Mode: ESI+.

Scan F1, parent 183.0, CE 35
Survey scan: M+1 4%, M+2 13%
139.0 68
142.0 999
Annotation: Likely inorganic or metal-containing ion. This scan alone may not settle the call. Confidence 0.78. Observed at 9.5 min.

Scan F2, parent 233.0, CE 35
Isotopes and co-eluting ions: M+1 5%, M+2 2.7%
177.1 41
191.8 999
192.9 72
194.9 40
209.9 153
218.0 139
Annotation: Likely inorganic or metal-containing ion. Confidence 0.80. Observed at 9.6 min.

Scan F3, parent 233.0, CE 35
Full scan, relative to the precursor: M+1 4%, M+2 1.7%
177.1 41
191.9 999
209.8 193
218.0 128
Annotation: Likely inorganic or metal-containing ion. This scan alone may not settle the call. Confidence 0.78. Observed at 9.2 min.

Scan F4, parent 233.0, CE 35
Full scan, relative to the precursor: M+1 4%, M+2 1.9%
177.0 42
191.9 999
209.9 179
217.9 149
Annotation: Likely inorganic or metal-containing ion. Confidence 0.80. Observed at 9.2 min.

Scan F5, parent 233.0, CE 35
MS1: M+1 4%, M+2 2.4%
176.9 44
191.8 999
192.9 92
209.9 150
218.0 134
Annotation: Likely inorganic or metal-containing ion. Confidence 0.80. Observed at 9.0 min.

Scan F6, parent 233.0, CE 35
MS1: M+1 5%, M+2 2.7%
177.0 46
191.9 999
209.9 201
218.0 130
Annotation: Likely inorganic or metal-containing ion. Confidence 0.80. Observed at 9.1 min.

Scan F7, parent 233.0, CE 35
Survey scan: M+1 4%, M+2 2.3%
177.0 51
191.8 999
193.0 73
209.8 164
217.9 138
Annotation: Likely inorganic or metal-containing ion. Confidence 0.80. Observed at 9.5 min.

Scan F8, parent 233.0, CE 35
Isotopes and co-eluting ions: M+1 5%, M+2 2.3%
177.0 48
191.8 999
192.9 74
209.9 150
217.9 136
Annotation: Likely inorganic or metal-containing ion. Confidence 0.80. Observed at 9.3 min.

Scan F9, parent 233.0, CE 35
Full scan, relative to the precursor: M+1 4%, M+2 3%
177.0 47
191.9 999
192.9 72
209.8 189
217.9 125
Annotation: Likely inorganic or metal-containing ion. Confidence 0.80. Observed at 9.4 min.

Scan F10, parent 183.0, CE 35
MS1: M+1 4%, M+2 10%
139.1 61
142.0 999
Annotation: Likely inorganic or metal-containing ion. This scan alone may not settle the call. Confidence 0.78. Observed at 9.5 min.

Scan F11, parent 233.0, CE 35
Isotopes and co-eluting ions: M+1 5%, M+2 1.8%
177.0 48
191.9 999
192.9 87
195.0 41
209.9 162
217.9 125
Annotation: Likely inorganic or metal-containing ion. This scan alone may not settle the call. Confidence 0.78. Observed at 9.3 min.

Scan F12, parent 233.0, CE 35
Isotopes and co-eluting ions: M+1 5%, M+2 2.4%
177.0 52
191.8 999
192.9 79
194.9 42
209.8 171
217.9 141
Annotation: Likely inorganic or metal-containing ion. Confidence 0.65. Observed at 9.4 min.

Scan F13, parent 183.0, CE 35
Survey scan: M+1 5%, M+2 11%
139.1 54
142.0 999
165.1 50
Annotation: Likely inorganic or metal-containing ion. This scan alone may not settle the call. Confidence 0.78. Observed at 9.4 min.

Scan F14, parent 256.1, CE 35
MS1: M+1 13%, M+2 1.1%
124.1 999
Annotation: Best ion formula, uncertain: C11H14NO6+. This scan alone may not settle the call. Observed at 9.0 min.

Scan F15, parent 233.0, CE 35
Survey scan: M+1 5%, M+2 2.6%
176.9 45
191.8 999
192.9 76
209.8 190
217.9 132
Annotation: Likely inorganic or metal-containing ion. Confidence 0.80. Observed at 9.5 min.

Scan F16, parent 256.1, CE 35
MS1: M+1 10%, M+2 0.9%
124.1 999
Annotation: Best ion formula, uncertain: C11H14NO6+. This scan alone may not settle the call. Observed at 9.1 min.

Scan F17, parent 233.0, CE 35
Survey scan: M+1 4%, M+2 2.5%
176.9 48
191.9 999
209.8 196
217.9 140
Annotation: Likely inorganic or metal-containing ion. Confidence 0.65. Observed at 9.1 min.

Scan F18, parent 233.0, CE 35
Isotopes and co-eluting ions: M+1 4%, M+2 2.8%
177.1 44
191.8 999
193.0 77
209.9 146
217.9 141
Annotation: Likely inorganic or metal-containing ion. This scan alone may not settle the call. Confidence 0.78. Observed at 9.6 min.

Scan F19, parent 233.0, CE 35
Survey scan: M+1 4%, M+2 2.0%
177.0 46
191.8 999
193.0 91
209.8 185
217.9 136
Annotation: Likely inorganic or metal-containing ion. Confidence 0.80. Observed at 9.2 min.

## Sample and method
Listed for the study as a whole: Physcomitrium patens, blank sample
MS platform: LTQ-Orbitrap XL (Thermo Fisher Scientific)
Sample metadata: strain: Gransden; organism: Physcomitrium patens; tissue: gametophore
Dataset: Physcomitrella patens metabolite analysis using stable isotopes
